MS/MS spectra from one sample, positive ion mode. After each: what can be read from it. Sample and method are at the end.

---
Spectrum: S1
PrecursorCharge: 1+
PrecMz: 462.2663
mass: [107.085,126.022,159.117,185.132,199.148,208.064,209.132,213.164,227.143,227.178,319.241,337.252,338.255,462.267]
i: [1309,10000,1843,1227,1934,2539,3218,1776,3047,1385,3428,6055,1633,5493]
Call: Best ion formula, uncertain: C26H40NO4S+. (p = 0.64). Retention time: 195 s.

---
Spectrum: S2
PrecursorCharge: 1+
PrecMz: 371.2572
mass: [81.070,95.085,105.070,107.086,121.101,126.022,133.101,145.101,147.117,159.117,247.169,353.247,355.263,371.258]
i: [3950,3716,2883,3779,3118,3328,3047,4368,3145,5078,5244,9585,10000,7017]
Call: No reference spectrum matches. No confident formula. Precursor loses H2O to 353.247. By mass alone: 159.117 C12H15+, 145.101 C11H13+, 107.086 C8H11+, 95.085 C7H11+, 81.070 C6H9+. Retention time: 196 s.

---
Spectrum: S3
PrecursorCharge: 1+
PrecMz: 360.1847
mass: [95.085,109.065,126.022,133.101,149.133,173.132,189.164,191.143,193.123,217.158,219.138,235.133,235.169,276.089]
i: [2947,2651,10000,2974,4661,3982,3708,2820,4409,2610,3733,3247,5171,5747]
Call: C17H30NO5S+; most likely C17H29NO5S as [M+H]+. No structure assigned. (p = 0.70). Retention time: 196 s.

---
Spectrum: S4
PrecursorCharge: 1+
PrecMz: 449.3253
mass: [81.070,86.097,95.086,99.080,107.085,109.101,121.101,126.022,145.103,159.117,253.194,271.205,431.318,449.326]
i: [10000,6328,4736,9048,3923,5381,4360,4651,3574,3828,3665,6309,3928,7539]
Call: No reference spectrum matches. No confident formula. By mass alone: 121.101 C9H13+, 109.101 C8H13+, 95.086 C7H11+, 86.097 C5H12N+, 81.070 C6H9+. Retention time: 196 s.

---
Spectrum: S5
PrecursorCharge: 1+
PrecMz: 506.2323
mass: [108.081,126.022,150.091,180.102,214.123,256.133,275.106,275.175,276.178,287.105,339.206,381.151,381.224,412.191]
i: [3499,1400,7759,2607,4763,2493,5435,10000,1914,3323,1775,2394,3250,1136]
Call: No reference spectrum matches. No confident formula. By mass alone: 108.081 C7H10N+. Retention time: 196 s.

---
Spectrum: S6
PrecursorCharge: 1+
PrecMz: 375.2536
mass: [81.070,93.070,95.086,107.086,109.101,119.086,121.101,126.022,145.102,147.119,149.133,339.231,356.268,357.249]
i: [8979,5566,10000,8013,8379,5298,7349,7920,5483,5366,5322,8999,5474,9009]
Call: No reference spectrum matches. No confident formula. Precursor loses 2 H2O to 339.231. By mass alone: 121.101 C9H13+, 109.101 C8H13+, 107.086 C8H11+, 95.086 C7H11+, 81.070 C6H9+. Retention time: 197 s.

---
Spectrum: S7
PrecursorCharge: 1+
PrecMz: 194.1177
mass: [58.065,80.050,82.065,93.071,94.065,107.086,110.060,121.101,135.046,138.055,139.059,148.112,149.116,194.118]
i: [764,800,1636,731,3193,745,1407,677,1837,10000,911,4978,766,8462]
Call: C11H16NO2+; most likely C11H15NO2 as [M+H]+. No structure assigned. (p = 0.75). Retention time: 198 s.

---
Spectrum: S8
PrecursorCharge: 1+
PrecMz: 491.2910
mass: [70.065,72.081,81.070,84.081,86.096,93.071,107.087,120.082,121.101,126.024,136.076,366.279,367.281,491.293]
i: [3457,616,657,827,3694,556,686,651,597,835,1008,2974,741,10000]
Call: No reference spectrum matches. No confident formula. By mass alone: 107.087 C8H11+, 86.096 C5H12N+, 84.081 C5H10N+, 81.070 C6H9+, 70.065 C4H8N+. Retention time: 198 s.

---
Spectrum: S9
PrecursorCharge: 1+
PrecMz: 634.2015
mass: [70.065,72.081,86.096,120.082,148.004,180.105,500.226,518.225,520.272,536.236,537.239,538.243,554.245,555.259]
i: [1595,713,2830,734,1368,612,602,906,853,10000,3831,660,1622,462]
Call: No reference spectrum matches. No confident formula. Precursor loses SO3 to 554.245. By mass alone: 86.096 C5H12N+, 72.081 C4H10N+, 70.065 C4H8N+. Retention time: 198 s.

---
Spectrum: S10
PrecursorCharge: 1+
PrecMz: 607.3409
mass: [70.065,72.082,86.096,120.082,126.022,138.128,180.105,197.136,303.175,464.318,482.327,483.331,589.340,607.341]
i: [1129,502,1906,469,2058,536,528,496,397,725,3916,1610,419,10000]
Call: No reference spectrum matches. No confident formula. By mass alone: 138.128 C9H16N+, 86.096 C5H12N+, 72.082 C4H10N+, 70.065 C4H8N+. Retention time: 200 s.

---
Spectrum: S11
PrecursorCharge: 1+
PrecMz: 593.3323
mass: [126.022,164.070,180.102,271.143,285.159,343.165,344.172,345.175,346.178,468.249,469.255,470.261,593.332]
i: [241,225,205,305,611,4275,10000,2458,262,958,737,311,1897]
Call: C33H45N4O6+; most likely C33H44N4O6 as [M+H]+. No structure assigned. Likely class: Tetrapyrroles and derivatives. (p = 0.74). Retention time: 200 s.
Possible structures for C33H44N4O6 [M+H]+ (probability): CCC1=C(C)C(Cc2[nH]c(C=C3N=C(CC4NC(=O)C(C)C4CC)C(C)=C3CCC(=O)O)c(CCC(=O)O)c2C)NC1=O (in silico): 0.16; something else: 0.84

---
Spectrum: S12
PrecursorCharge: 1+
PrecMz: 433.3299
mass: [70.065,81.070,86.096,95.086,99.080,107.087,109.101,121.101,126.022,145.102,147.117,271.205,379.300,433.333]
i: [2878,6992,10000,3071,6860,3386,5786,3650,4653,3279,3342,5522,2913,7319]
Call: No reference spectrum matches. No confident formula. Precursor loses 3 H2O to 379.300. By mass alone: 121.101 C9H13+, 109.101 C8H13+, 107.087 C8H11+, 86.096 C5H12N+, 81.070 C6H9+. Retention time: 201 s.

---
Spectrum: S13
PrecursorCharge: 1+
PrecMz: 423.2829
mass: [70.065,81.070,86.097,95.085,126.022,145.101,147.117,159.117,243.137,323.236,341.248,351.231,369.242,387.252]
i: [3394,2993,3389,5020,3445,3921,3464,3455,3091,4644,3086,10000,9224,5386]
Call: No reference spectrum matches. No confident formula. By mass alone: 159.117 C12H15+, 147.117 C11H15+, 145.101 C11H13+, 95.085 C7H11+, 70.065 C4H8N+. Retention time: 201 s.

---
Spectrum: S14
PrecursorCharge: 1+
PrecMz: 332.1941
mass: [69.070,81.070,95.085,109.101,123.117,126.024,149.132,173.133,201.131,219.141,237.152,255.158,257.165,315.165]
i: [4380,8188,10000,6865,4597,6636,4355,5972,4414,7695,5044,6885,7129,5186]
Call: Best ion formula, uncertain: C20H27O4+. What was isolated is the M+1 isotope of that ion. (p = 0.71). Retention time: 201 s.

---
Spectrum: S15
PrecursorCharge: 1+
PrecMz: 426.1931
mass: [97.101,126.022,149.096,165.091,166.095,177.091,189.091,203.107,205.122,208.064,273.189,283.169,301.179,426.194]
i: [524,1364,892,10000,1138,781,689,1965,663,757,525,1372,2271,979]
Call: C21H32NO6S+; most likely C21H31NO6S as [M+H]+. No structure assigned. (p = 0.83). Retention time: 202 s.

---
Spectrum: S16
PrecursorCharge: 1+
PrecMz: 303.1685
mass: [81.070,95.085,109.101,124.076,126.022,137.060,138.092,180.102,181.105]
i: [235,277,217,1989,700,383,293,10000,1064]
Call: Best ion formula, uncertain: C17H23N2O3+. (p = 0.53). Retention time: 202 s.

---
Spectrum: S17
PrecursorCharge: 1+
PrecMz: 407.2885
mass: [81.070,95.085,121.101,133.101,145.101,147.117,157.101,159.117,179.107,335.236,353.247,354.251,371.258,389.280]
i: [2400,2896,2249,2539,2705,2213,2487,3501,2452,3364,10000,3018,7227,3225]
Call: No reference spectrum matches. No confident formula. Precursor loses H2O to 389.280. By mass alone: 159.117 C12H15+, 157.101 C12H13+, 145.101 C11H13+, 133.101 C10H13+, 95.085 C7H11+. Retention time: 203 s.

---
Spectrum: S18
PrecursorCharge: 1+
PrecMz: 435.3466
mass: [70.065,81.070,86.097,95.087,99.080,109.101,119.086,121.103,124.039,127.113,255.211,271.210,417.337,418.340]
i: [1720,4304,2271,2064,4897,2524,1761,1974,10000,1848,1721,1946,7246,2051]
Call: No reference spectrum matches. No confident formula. Precursor loses H2O to 417.337. By mass alone: 119.086 C9H11+, 109.101 C8H13+, 95.087 C7H11+, 86.097 C5H12N+, 81.070 C6H9+. Retention time: 204 s.

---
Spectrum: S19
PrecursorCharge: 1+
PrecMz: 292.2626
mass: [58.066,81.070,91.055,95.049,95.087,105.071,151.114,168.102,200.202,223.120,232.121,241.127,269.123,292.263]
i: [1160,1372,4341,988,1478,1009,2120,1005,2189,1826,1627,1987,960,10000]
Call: The ion is C19H34NO+. This scan alone may not settle the call. Retention time: 204 s.

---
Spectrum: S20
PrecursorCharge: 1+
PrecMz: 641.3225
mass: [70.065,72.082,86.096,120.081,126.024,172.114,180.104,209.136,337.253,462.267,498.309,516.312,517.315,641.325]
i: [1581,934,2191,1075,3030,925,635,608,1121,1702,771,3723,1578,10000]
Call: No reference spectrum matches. No confident formula. By mass alone: 120.081 C8H10N+, 86.096 C5H12N+, 72.082 C4H10N+, 70.065 C4H8N+. Retention time: 205 s.

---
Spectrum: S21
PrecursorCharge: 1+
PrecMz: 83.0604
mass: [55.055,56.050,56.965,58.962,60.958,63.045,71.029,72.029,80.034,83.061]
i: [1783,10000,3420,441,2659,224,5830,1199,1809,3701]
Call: The ion is C4H7N2+. This scan alone may not settle the call. Retention time: 205 s.

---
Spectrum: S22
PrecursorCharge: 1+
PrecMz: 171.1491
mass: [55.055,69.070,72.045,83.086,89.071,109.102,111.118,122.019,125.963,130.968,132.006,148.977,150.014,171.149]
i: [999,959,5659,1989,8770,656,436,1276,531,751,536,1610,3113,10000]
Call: Tentatively 3-Cyclohexyl-1,1-dimethylurea, CN(C)C(=O)NC1CCCCC1 (C9H18N2O, [M+H]+). (p = 0.62). Retention time: 206 s.
Possible structures for C9H18N2O [M+H]+ (probability): 3-Cyclohexyl-1,1-dimethylurea, CN(C)C(=O)NC1CCCCC1: 0.62; something else: 0.38

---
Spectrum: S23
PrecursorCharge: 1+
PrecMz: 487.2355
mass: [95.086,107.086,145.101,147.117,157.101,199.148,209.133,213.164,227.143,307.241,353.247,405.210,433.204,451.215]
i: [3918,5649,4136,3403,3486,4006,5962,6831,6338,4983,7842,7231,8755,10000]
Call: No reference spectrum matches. No confident formula. Precursor loses 2 H2O to 451.215, 3 H2O to 433.204. By mass alone: 157.101 C12H13+, 147.117 C11H15+, 145.101 C11H13+, 107.086 C8H11+, 95.086 C7H11+. Retention time: 208 s.

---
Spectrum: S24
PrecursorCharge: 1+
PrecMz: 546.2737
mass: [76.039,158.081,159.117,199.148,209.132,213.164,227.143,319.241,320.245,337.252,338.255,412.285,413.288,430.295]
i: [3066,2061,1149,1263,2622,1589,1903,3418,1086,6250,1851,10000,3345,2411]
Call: Tentatively CC(CCC(=O)NCC(=O)O)C1CCC2C3C(O)CC4CC(OS(=O)(=O)O)CCC4(C)C3CC(O)C12C or a related isomer (C26H43NO9S, [M+H]+). Likely class: Steroids and steroid derivatives. (p = 0.52). Retention time: 208 s.
Possible structures for C26H43NO9S [M+H]+ (probability): CC(CCC(=O)NCC(=O)O)C1CCC2C3C(O)CC4CC(OS(=O)(=O)O)CCC4(C)C3CC(O)C12C: 0.20; CC(CCC(=O)NCC(=O)O)C1CCC2C3C(OS(=O)(=O)O)CC4CC(O)CCC4(C)C3CC(O)C12C: 0.06; something else: 0.74

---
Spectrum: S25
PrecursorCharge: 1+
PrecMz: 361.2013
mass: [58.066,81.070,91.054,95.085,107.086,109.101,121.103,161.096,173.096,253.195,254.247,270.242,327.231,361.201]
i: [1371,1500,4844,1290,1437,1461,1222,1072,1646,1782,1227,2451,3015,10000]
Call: Best ion formula, uncertain: C21H29O5+. (p = 0.80). Retention time: 208 s.

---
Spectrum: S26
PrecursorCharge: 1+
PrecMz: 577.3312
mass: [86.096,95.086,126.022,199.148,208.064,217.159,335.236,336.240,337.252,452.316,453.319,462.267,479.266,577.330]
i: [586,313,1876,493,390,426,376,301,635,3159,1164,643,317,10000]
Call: Best ion formula, uncertain: C31H49N2O6S+. Likely class: Steroids and steroid derivatives. (p = 0.76). Retention time: 209 s.

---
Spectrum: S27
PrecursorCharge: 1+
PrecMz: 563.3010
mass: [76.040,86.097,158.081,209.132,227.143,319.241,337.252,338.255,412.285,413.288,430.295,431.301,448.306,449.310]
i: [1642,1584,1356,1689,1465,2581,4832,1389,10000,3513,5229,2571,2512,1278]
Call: Tentatively CC(CCC(=O)NCC(=O)O)C1CCC2C3C(O)CC4CC(OS(=O)(=O)O)CCC4(C)C3CC(O)C12C or a related isomer (C26H43NO9S, [M+NH4]+). Likely class: Steroids and steroid derivatives. (p = 0.52). Retention time: 209 s.
Possible structures for C26H43NO9S [M+NH4]+ (probability): CC(CCC(=O)NCC(=O)O)C1CCC2C3C(O)CC4CC(OS(=O)(=O)O)CCC4(C)C3CC(O)C12C: 0.27; CC(CCC(=O)NCC(=O)O)C1CCC2C3C(OS(=O)(=O)O)CC4CC(O)CCC4(C)C3CC(O)C12C: 0.08; something else: 0.65

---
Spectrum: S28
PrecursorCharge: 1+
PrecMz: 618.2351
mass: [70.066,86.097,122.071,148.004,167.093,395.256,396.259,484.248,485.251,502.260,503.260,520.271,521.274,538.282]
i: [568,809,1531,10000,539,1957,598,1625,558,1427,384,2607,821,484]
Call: Tentatively 3-Sulfocholyltaurine, CC(CCC(=O)NCCS(=O)(=O)O)C1CCC2C3C(O)CC4CC(OS(=O)(=O)O)CCC4(C)C3CC(O)C12C or a related isomer (C26H45NO10S2, [M+Na]+). Likely class: Steroids and steroid derivatives. (p = 0.51). Retention time: 210 s.
Possible structures for C26H45NO10S2 [M+Na]+ (probability): 3-Sulfocholyltaurine, CC(CCC(=O)NCCS(=O)(=O)O)C1CCC2C3C(O)CC4CC(OS(=O)(=O)O)CCC4(C)C3CC(O)C12C: 0.14; CC(CCC(=O)NCCS(=O)(=O)O)C1CCC2C3C(OS(=O)(=O)O)CC4CC(O)CCC4(C)C3CC(O)C12C: 0.09; CC(CCC(=O)NCCS(=O)(=O)O)C1CCC2C3C(OS(=O)(=O)O)C(O)C4CC(O)CCC4(C)C3CCC12C: 0.07; something else: 0.70

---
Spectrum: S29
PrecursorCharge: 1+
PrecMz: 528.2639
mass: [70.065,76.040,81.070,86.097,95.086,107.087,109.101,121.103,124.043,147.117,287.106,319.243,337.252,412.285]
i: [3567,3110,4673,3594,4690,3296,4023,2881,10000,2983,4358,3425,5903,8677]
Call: Best ion formula, uncertain: C22H42NO13+. The call may need more than this one scan. Retention time: 210 s.

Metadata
Organism: Mus musculus
MS platform: Q-Exactive
Preparation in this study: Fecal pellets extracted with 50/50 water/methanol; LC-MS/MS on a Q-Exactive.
Setting: On counter
Medium: high-fat diet
Material: feces
Cage: 12
Time: collection 7
Extract: 50/50 water/methanol
Latitude and longitude as deposited: 32.84 N, 117.26 W
Treatment: room air control
Dose: 4 weeks
Genotype: LDLR knockout
Dataset: Mouse Fecal Metabolites
Repository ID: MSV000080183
